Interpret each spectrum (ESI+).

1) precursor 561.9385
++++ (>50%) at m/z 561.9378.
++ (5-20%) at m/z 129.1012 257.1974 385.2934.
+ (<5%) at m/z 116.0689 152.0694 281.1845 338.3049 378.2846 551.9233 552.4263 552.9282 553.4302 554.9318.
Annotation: Fragments with one fitting formula: 116.0689 C5H10NO2+. No confident formula. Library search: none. RT 379 s.

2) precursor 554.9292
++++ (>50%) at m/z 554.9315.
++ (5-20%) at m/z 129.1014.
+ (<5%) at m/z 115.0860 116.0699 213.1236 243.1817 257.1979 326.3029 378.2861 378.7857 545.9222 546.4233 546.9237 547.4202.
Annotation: Fragments with one fitting formula: 116.0699 C5H10NO2+, 115.0860 C5H11N2O+. No confident formula. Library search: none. RT 383 s.

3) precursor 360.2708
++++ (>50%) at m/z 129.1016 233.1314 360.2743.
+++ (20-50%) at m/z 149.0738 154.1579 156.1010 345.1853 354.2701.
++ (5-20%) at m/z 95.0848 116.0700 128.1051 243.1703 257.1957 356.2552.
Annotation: Fragments with one fitting formula: 154.1579 C10H20N+, 116.0700 C5H10NO2+. No confident formula. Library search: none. RT 375 s.

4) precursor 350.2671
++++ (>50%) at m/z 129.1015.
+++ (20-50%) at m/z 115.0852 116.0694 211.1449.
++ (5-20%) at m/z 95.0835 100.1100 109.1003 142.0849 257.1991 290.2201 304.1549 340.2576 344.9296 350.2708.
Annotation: Fragments with one fitting formula: 116.0694 C5H10NO2+, 115.0852 C5H11N2O+, 100.1100 C6H14N+. No confident formula. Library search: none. RT 382 s.

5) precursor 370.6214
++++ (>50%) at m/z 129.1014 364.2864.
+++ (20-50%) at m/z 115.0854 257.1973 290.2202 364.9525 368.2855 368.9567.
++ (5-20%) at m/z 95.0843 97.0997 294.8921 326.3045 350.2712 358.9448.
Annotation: Fragments with one fitting formula: 115.0854 C5H11N2O+, 97.0997 C7H13+. No confident formula. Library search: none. RT 380 s.

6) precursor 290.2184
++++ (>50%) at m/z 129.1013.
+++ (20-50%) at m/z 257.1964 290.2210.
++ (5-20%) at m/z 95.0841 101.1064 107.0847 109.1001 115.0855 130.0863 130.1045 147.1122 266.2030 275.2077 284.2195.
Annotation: Fragments with one fitting formula: 115.0855 C5H11N2O+, 101.1064 C5H13N2+. No confident formula. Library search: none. RT 381 s.

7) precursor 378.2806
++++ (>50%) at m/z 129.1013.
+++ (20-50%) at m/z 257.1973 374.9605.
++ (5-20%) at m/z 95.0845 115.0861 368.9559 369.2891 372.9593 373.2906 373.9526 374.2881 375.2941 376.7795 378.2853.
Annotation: Fragments with one fitting formula: 115.0861 C5H11N2O+. No confident formula. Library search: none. RT 384 s.

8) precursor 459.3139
++++ (>50%) at m/z 456.2466.
+++ (20-50%) at m/z 129.1016 187.1444 [C9H19N2O2+] 215.1399 457.2484.
++ (5-20%) at m/z 100.1093 101.1058 [C5H13N2+] 114.0897 [C6H12NO+] 116.0689 [C5H10NO2+] 142.0853 [C7H12NO2+] 245.1868 257.1973 [C12H25N4O2+] 385.2878 438.2379.
Annotation: Ion C22H43N4O6+, likely [M+H]+ of C22H42N4O6; structure open. RT 372 s.

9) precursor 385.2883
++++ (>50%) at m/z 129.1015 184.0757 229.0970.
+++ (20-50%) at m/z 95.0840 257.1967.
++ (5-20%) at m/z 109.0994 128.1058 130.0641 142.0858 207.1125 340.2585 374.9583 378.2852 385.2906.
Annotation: No confident formula. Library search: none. RT 378 s.

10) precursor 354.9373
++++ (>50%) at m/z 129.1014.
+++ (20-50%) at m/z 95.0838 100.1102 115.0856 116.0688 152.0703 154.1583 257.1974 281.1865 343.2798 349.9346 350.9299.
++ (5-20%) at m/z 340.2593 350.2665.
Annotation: Fragments with one fitting formula: 154.1583 C10H20N+, 116.0688 C5H10NO2+, 115.0856 C5H11N2O+, 100.1102 C6H14N+. No confident formula. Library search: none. RT 379 s.

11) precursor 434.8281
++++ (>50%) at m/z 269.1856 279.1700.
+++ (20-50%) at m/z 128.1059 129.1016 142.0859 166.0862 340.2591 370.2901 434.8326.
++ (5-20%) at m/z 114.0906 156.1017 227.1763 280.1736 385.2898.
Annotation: No confident formula. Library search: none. RT 384 s.

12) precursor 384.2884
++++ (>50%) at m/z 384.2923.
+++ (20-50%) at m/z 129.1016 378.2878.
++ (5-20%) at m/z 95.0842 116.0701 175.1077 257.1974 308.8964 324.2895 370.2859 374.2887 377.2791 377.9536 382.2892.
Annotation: Fragments with one fitting formula: 116.0701 C5H10NO2+. No confident formula. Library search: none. RT 387 s.

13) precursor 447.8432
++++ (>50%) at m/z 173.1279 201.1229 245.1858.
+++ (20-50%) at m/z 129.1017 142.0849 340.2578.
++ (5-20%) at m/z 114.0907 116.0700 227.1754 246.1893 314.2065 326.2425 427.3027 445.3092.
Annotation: Fragments with one fitting formula: 116.0700 C5H10NO2+. No confident formula. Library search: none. RT 385 s.

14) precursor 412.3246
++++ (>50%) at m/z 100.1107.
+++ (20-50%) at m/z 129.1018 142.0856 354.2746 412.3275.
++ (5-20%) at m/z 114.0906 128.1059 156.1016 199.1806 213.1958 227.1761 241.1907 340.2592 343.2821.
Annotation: Fragments with one fitting formula: 100.1107 C6H14N+. No confident formula. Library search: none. RT 385 s.

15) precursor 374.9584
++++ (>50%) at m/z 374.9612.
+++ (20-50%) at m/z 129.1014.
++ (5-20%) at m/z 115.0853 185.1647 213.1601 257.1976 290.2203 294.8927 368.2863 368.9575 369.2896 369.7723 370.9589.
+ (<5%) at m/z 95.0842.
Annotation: Fragments with one fitting formula: 115.0853 C5H11N2O+. No confident formula. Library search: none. RT 381 s.

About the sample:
Organism or sample type: Photorhabdus or Xenorhabdus
Acquired on: impact
Preparation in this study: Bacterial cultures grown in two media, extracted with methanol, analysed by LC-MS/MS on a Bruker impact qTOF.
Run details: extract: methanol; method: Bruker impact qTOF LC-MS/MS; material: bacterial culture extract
Study: PhotoXeno Thai screen
Accession: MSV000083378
